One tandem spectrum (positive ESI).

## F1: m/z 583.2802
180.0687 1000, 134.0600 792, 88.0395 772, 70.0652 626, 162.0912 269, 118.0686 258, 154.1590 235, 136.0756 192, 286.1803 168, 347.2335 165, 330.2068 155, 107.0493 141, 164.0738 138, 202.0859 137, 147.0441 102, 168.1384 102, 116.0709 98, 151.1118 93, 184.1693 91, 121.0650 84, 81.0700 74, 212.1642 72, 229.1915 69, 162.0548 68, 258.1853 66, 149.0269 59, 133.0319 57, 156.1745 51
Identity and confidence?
By mass alone: 156.1745 C10H22N+, 154.1590 C10H20N+, 151.1118 C10H15O+, 121.0650 C8H9O+, 116.0709 C5H10NO2+, 107.0493 C7H7O+, 88.0395 C3H6NO2+, 81.0700 C6H9+, 70.0652 C4H8N+. Commonly read as 70.0652 (proline immonium), though other structures fit. Ranked ion formulas (unconfirmed): C27H43N4O8S+ (score 0.09, explains 100%). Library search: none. RT 365 s.

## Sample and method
Study organism: Cyanobacteria
Acquired on: Q Exactive
Study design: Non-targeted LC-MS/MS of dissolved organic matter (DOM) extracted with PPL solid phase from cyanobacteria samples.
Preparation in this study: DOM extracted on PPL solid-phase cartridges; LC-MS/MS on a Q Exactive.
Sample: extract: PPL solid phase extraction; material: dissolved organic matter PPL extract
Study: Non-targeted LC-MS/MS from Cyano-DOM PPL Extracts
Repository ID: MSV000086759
